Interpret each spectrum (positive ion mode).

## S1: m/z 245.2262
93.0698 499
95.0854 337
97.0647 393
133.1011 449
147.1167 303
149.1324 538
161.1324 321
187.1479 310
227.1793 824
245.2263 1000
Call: Composition C18H29+; not identified further. tR 6.5 min.
Assigned peaks: m/z 93.0698 C7H9+; m/z 95.0854 C7H11+; m/z 133.1011 C10H13+; m/z 147.1167 C11H15+ (loss of C7H14); m/z 149.1324 C11H17+ (loss of C7H12); m/z 161.1324 C12H17+ (loss of C6H12); m/z 187.1479 C14H19+ (loss of C4H10); m/z 245.2263 C18H29+ precursor

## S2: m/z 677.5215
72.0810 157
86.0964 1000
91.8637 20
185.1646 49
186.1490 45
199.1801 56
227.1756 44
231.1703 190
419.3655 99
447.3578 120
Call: Low-mass fragments fit 86.0964 C5H12N+, 72.0810 C4H10N+. No formula scored well. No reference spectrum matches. tR 8.6 min.

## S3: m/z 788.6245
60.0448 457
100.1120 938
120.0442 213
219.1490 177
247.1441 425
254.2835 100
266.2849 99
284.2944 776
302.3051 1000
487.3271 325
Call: Low-mass fragments fit 100.1120 C6H14N+, 60.0448 C2H6NO+. No formula scored well. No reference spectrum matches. tR 6.1 min.

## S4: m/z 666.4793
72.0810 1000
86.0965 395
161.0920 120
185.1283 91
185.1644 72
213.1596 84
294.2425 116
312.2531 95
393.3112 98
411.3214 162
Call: Ion C35H64N5O7+, likely [M+H]+ of C35H63N5O7; structure open. tR 7.2 min.
Assigned peaks: m/z 72.0810 C4H10N+; m/z 86.0965 C5H12N+; m/z 161.0920 C6H13N2O3+; m/z 185.1283 C9H17N2O2+; m/z 185.1644 C10H21N2O+; m/z 213.1596 C11H21N2O2+; m/z 294.2425 C18H32NO2+; m/z 312.2531 C18H34NO3+; m/z 393.3112 C23H41N2O3+; m/z 411.3214 C23H43N2O4+
Candidates for C35H63N5O7 [M+H]+, with the chance of each: CC(C)CCCCC(C)(C)CCCC1CC(=O)NCC(=O)NC(C(C)C)C(=O)NC(CC(C)C)C(=O)NC(C)C(=O)NC(C)C(=O)O1, p=0.22; Scopularide D, CCCCCCC(C)CC(C)C1CC(=O)NCC(=O)NC(C(C)C)C(=O)NC(CC(C)C)C(=O)NC(C)C(=O)NC(C(C)C)C(=O)O1, p=0.05; CCCCCCCC(C)CC(C)C1OC(=O)C(C)NC(=O)C(C)NC(=O)C(CC(C)C)NC(=O)C(C(C)C)NC(=O)CNC(=O)C1C (in silico), p=0.03; not listed, p=0.70

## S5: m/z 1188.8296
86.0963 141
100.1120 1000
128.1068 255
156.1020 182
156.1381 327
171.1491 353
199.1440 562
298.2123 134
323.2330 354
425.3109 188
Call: Ion C61H110N11O12+, likely [M+H]+ of C61H109N11O12; structure open. Class: Peptidomimetics. tR 7.7 min.
Assigned peaks: m/z 86.0963 C5H12N+; m/z 100.1120 C6H14N+; m/z 128.1068 C7H14NO+; m/z 156.1020 C8H14NO2+; m/z 156.1381 C9H18NO+; m/z 171.1491 C9H19N2O+; m/z 199.1440 C10H19N2O2+; m/z 298.2123 C15H28N3O3+; m/z 323.2330 C18H31N2O3+
Candidates for C61H109N11O12 [M+H]+, with the chance of each: Cyclosporin B, CC=CCC(C)C(O)C1C(=O)NC(C)C(=O)N(C)CC(=O)N(C)C(CC(C)C)C(=O)NC(C(C)C)C(=O)N(C)C(CC(C)C)C(=O)NC(C)C(=O)NC(C)C(=O)N(C)C(CC(C)C)C(=O)N(C)C(CC(C)C)C(=O)N(C)C(C(C)C)C(=O)N1C, p=0.14; Cyclosporin E, CC=CCC(C)C(O)C1C(=O)NC(CC)C(=O)N(C)CC(=O)N(C)C(CC(C)C)C(=O)NC(C(C)C)C(=O)N(C)C(CC(C)C)C(=O)NC(C)C(=O)NC(C)C(=O)N(C)C(CC(C)C)C(=O)N(C)C(CC(C)C)C(=O)NC(C(C)C)C(=O)N1C, p=0.06; CC=CCC(C)C(O)C1C(=O)NC(CC)C(=O)N(C)CC(=O)N(C)C(CC(C)C)C(=O)NC(C(C)C)C(=O)N(C)C(CC(C)C)C(=O)NC(C)C(=O)NC(C)C(=O)N(C)C(CC(C)C)C(=O)N(C)C(C(C)C)C(=O)N(C)C(C(C)C)C(=O)N1C, p=0.04; not listed, p=0.76

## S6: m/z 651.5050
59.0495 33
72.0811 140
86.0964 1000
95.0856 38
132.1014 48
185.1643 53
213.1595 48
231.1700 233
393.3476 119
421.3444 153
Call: Ion C36H67N4O6+, likely [M+H]+ of C36H66N4O6; structure open. Class: Peptidomimetics. tR 8.5 min.
Assigned peaks: m/z 72.0811 C4H10N+; m/z 86.0964 C5H12N+; m/z 132.1014 C6H14NO2+; m/z 185.1643 C10H21N2O+; m/z 213.1595 C11H21N2O2+; m/z 231.1700 C11H23N2O3+; m/z 393.3476 C24H45N2O2+

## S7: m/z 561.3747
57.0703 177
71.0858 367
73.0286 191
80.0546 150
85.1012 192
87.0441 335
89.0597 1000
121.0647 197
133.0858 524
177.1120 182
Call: Low-mass fragments fit 133.0858 C6H13O3+, 121.0647 C8H9O+, 89.0597 C4H9O2+, 87.0441 C4H7O2+, 85.1012 C6H13+, 73.0286 C3H5O2+, 71.0858 C5H11+, 57.0703 C4H9+. Candidate ion formulas, none certain: C28H53N2O9+ 0.42. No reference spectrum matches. tR 6.6 min.

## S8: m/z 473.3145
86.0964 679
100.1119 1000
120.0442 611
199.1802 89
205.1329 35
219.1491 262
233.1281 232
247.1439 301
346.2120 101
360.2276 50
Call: Low-mass fragments fit 100.1119 C6H14N+, 86.0964 C5H12N+. No formula scored well. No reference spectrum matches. tR 6.1 min.

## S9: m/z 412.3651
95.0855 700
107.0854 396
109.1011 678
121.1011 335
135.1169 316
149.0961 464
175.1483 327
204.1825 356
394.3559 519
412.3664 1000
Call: Ion C29H47O+, likely [M+H]+ of C29H46O; structure open. Class: Steroids and steroid derivatives. What was isolated is the M+1 isotope of that ion. tR 8.2 min.

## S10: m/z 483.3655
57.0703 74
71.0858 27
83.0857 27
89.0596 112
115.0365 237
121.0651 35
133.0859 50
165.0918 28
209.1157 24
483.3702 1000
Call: Low-mass fragments fit 133.0859 C6H13O3+, 121.0651 C8H9O+, 89.0596 C4H9O2+, 83.0857 C6H11+, 71.0858 C5H11+, 57.0703 C4H9+. Candidate ion formulas, none certain: C26H52NaO6+ 0.18. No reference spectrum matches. tR 7.8 min.

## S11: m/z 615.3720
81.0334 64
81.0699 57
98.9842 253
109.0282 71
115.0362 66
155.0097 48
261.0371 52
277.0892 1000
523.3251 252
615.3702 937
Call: Best ion formula, uncertain: C30H56NaO11+. tR 6.0 min.
Assigned peaks: m/z 81.0334 C5H5O+; m/z 81.0699 C6H9+; m/z 109.0282 C6H5O2+; m/z 115.0362 C3H8NaO3+; m/z 277.0892 C9H18NaO8+; m/z 615.3702 C30H56NaO11+ precursor

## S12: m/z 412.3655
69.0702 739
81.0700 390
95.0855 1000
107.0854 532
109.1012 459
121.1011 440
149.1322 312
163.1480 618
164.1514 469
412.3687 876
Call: Composition C29H47O+; not identified further. What was isolated is the M+1 isotope of that ion. tR 7.7 min.

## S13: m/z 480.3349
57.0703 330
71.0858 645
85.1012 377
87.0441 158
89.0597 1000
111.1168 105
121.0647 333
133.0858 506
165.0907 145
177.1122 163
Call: Candidate ion formulas, none certain: C24H50NO6S+ 0.53. If C24H50NO6S+: peaks explained: 165.0907 C10H13O2+, 121.0647 C8H9O+, 111.1168 C8H15+, 87.0441 C4H7O2+, 85.1012 C6H13+, 71.0858 C5H11+, 57.0703 C4H9+. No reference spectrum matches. tR 6.8 min.

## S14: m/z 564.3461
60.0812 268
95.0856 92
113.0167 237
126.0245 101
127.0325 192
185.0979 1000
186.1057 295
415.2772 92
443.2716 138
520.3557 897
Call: Precursor loses CO2 to 520.3557. Low-mass fragments fit 95.0856 C7H11+, 60.0812 C3H10N+. Candidate ion formulas, none certain: C30H50N3O5S+ 0.14. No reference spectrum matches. tR 5.8 min.

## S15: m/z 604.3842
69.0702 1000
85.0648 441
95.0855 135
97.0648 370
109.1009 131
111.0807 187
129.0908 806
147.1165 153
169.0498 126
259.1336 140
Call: [M+NH4]+ of C34H50O8; best candidate, uncertain: Tetronomycin, C=C1OC(=O)C(C(=O)C(C)C2C(C)CCCC2C=C(CO)C2OC(C=CCC3CCC(C(C)OC)O3)CCC2C)=C1O. tR 7.6 min.
Assigned peaks: m/z 69.0702 C5H9+; m/z 85.0648 C5H9O+; m/z 95.0855 C7H11+; m/z 97.0648 C6H9O+; m/z 109.1009 C8H13+; m/z 111.0807 C7H11O+; m/z 129.0908 C7H13O2+; m/z 147.1165 C11H15+; m/z 169.0498 C8H9O4+; m/z 259.1336 C16H19O3+
Candidates for C34H50O8 [M+NH4]+, with the chance of each: Tetronomycin, C=C1OC(=O)C(C(=O)C(C)C2C(C)CCCC2C=C(CO)C2OC(C=CCC3CCC(C(C)OC)O3)CCC2C)=C1O, p=0.60; not listed, p=0.40

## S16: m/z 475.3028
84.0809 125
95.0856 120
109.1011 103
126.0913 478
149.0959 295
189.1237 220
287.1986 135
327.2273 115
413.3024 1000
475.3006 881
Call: Low-mass fragments fit 149.0959 C10H13O+, 126.0913 C7H12NO+, 109.1011 C8H13+, 95.0856 C7H11+, 84.0809 C5H10N+. No formula scored well. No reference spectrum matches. tR 5.6 min.

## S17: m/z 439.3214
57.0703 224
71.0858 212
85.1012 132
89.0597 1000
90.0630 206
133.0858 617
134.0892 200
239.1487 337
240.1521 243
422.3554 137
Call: Best ion formula, uncertain: C29H43O3+. This scan alone may not settle the call. tR 7.5 min.
Assigned peaks: m/z 57.0703 C4H9+; m/z 71.0858 C5H11+; m/z 85.1012 C6H13+

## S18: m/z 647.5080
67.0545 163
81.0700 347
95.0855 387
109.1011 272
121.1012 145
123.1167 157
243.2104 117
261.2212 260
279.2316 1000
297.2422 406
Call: Candidate ion formulas, none certain: C36H71O9+ 0.76. If right, neutral C36H70O9, [M+H]+. If C36H71O9+: fragments: 297.2422 C18H33O3+, 279.2316 C18H31O2+, 261.2212 C18H29O+, 243.2104 C18H27+, 123.1167 C9H15+, 109.1011 C8H13+, 95.0855 C7H11+, 81.0700 C6H9+, 67.0545 C5H7+. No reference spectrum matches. tR 5.8 min.

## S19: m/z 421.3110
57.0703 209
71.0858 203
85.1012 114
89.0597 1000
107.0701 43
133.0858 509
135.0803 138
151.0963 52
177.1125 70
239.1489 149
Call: Best ion formula, uncertain: C29H41O2+. May be an in-source fragment. tR 7.6 min.
Assigned peaks: m/z 57.0703 C4H9+; m/z 71.0858 C5H11+; m/z 85.1012 C6H13+; m/z 135.0803 C9H11O+

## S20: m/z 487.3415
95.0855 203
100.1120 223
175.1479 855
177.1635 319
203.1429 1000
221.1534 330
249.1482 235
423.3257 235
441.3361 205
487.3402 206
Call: Ion C30H47O5+, likely [M+H]+ of C30H46O5; structure open. tR 6.4 min.
Assigned peaks: m/z 95.0855 C7H11+; m/z 175.1479 C13H19+; m/z 177.1635 C13H21+; m/z 203.1429 C14H19O+; m/z 221.1534 C14H21O2+; m/z 249.1482 C15H21O3+; m/z 423.3257 C29H43O2+ (loss of CH2O2 + H2O); m/z 441.3361 C29H45O3+ (loss of CH2O2); m/z 487.3402 C30H47O5+ precursor

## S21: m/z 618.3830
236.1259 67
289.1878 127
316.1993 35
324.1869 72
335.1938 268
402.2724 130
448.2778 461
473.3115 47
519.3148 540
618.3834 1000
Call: Ion C30H53N5NaO7+, likely [M+Na]+ of C30H53N5O7; structure open. Class: Peptidomimetics. tR 5.8 min.
Assigned peaks: m/z 236.1259 C11H19NNaO3+; m/z 289.1878 C15H26N2NaO2+; m/z 316.1993 C16H27N3NaO2+; m/z 324.1869 C11H26N5O6+; m/z 335.1938 C16H28N2NaO4+; m/z 402.2724 C21H37N3NaO3+; m/z 448.2778 C22H39N3NaO5+; m/z 473.3115 C26H41N4O4+; m/z 519.3148 C25H44N4NaO6+ (loss of C5H9NO); m/z 618.3834 C30H53N5NaO7+ precursor
Candidates for C30H53N5O7 [M+Na]+, with the chance of each: Isariin B, CCCCCCC1CC(=O)NCC(=O)NC(C(C)C)C(=O)NC(CC(C)C)C(=O)NC(C)C(=O)NC(C(C)C)C(=O)O1, p=0.18; CCCCC(C)C1CC(=O)NCC(=O)NC(C(C)C)C(=O)NC(CC(C)C)C(=O)NC(C)C(=O)NC(C(C)C)C(=O)O1, p=0.10; not listed, p=0.72

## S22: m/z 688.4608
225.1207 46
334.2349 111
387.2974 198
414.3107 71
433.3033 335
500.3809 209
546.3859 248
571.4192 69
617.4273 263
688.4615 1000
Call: Best ion formula, uncertain: C35H63N5NaO7+. tR 7.2 min.
Assigned peaks: m/z 225.1207 C9H18N2NaO3+; m/z 334.2349 C18H33NNaO3+; m/z 414.3107 C25H40N3O2+; m/z 433.3033 C23H42N2NaO4+; m/z 571.4192 C31H56N4NaO4+; m/z 617.4273 C34H57N4O6+ (loss of CH6NNaO); m/z 688.4615 C35H63N5NaO7+ precursor

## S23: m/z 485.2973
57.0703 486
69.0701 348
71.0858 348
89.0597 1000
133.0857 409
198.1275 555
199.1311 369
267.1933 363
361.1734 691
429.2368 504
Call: Low-mass fragments fit 133.0857 C6H13O3+, 89.0597 C4H9O2+, 71.0858 C5H11+, 69.0701 C5H9+, 57.0703 C4H9+. No formula scored well. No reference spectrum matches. tR 7.0 min.

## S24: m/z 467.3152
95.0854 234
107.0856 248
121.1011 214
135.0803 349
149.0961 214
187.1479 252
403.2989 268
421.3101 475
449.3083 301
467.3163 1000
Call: Best ion formula, uncertain: C30H43O4+. This scan alone may not settle the call. tR 5.9 min.
Assigned peaks: m/z 95.0854 C7H11+; m/z 107.0856 C8H11+; m/z 135.0803 C9H11O+; m/z 149.0961 C10H13O+; m/z 187.1479 C14H19+; m/z 403.2989 C29H39O+ (loss of CH2O2 + H2O); m/z 421.3101 C29H41O2+ (loss of CH2O2); m/z 467.3163 C30H43O4+ precursor

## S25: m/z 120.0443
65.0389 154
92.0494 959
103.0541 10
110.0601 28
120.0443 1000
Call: [M+H-H2O]+ of C7H7NO2; probably 2-Aminobenzoic acid, Nc1ccccc1C(=O)O or a near isomer. tR 6.2 min.
Assigned peaks: m/z 65.0389 C5H5+ (loss of C2HNO); m/z 92.0494 C6H6N+ (loss of CO); m/z 120.0443 C7H6NO+ precursor
Candidates for C7H7NO2 [M+H-H2O]+, with the chance of each: 2-Aminobenzoic acid, Nc1ccccc1C(=O)O, p=0.47; not listed, p=0.53

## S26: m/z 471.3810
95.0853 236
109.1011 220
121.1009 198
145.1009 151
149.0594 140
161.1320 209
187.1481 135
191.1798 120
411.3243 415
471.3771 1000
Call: Low-mass fragments fit 161.1320 C12H17+, 145.1009 C11H13+, 109.1011 C8H13+, 95.0853 C7H11+. No formula scored well. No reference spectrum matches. tR 7.8 min.

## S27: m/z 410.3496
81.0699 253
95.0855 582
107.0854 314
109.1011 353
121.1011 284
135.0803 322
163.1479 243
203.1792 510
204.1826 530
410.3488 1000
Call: Composition C29H45O+; not identified further. What was isolated is the M+1 isotope of that ion. tR 8.1 min.

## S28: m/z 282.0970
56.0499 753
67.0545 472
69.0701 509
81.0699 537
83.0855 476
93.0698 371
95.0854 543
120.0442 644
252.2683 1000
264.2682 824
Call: Best ion formula, uncertain: C13H16NO6+. The call may need more than this one scan. tR 6.0 min.
Assigned peaks: m/z 56.0499 C3H6N+; m/z 67.0545 C5H7+; m/z 69.0701 C5H9+; m/z 81.0699 C6H9+; m/z 83.0855 C6H11+; m/z 93.0698 C7H9+; m/z 95.0854 C7H11+; m/z 120.0442 C7H6NO+

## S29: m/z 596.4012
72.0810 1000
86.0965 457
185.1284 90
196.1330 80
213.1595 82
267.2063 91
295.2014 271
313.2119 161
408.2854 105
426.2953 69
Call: [M+H]+ of C30H53N5O7; a weak lead is Isariin B, CCCCCCC1CC(=O)NCC(=O)NC(C(C)C)C(=O)NC(CC(C)C)C(=O)NC(C)C(=O)NC(C(C)C)C(=O)O1 or something close to it. Class: Peptidomimetics. tR 5.8 min.
Assigned peaks: m/z 72.0810 C4H10N+; m/z 86.0965 C5H12N+; m/z 185.1284 C9H17N2O2+; m/z 196.1330 C11H18NO2+; m/z 213.1595 C11H21N2O2+; m/z 267.2063 C15H27N2O2+; m/z 295.2014 C16H27N2O3+; m/z 313.2119 C16H29N2O4+; m/z 408.2854 C22H38N3O4+; m/z 426.2953 C22H40N3O5+
Candidates for C30H53N5O7 [M+H]+, with the chance of each: Isariin B, CCCCCCC1CC(=O)NCC(=O)NC(C(C)C)C(=O)NC(CC(C)C)C(=O)NC(C)C(=O)NC(C(C)C)C(=O)O1, p=0.29; CCCCC(C)C1CC(=O)NCC(=O)NC(C(C)C)C(=O)NC(CC(C)C)C(=O)NC(C)C(=O)NC(C(C)C)C(=O)O1, p=0.19; not listed, p=0.52

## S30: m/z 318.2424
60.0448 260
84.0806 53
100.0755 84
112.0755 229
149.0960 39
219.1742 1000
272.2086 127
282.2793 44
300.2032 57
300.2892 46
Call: Ion C20H32NO2+, likely [M+H]+ of C20H31NO2; structure open. tR 6.1 min.
Assigned peaks: m/z 60.0448 C2H6NO+; m/z 84.0806 C5H10N+; m/z 100.0755 C5H10NO+; m/z 112.0755 C6H10NO+; m/z 219.1742 C15H23O+ (loss of C5H9NO)

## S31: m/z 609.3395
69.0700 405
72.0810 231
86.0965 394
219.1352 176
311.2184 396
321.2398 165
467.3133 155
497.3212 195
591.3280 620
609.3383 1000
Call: Precursor loses H2O to 591.3280. Low-mass fragments fit 86.0965 C5H12N+, 72.0810 C4H10N+, 69.0700 C5H9+. No formula scored well. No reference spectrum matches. tR 7.6 min.

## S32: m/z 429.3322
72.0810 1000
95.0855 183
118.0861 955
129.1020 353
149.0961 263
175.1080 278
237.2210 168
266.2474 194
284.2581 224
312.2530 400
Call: Best ion formula, uncertain: C23H45N2O5+. tR 6.5 min.
Assigned peaks: m/z 72.0810 C4H10N+; m/z 95.0855 C7H11+; m/z 118.0861 C5H12NO2+; m/z 129.1020 C6H13N2O+; m/z 149.0961 C10H13O+; m/z 175.1080 C7H15N2O3+; m/z 237.2210 C16H29O+; m/z 266.2474 C17H32NO+; m/z 284.2581 C17H34NO2+; m/z 312.2530 C18H34NO3+

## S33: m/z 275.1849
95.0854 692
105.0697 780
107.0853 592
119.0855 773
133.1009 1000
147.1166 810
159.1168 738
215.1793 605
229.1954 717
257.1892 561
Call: Ion C14H27O5+, likely [M+H]+ of C14H26O5; structure open. tR 6.5 min.
Assigned peaks: m/z 95.0854 C7H11+; m/z 105.0697 C8H9+; m/z 107.0853 C8H11+; m/z 119.0855 C9H11+; m/z 133.1009 C10H13+; m/z 147.1166 C11H15+; m/z 159.1168 C12H15+

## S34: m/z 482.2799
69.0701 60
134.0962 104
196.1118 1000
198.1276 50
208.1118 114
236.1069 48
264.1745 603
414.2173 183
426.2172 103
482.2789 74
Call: Ion C31H36N3O2+, likely [M+H]+ of C31H35N3O2; structure open. tR 6.7 min.
Assigned peaks: m/z 69.0701 C5H9+; m/z 134.0962 C9H12N+; m/z 196.1118 C14H14N+; m/z 198.1276 C14H16N+; m/z 208.1118 C15H14N+; m/z 236.1069 C16H14NO+; m/z 264.1745 C19H22N+; m/z 414.2173 C26H28N3O2+ (loss of C5H8); m/z 426.2172 C27H28N3O2+ (loss of C4H8); m/z 482.2789 C31H36N3O2+ precursor

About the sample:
Source given for the study: environmental samples
Acquired on: Q Exactive
Method: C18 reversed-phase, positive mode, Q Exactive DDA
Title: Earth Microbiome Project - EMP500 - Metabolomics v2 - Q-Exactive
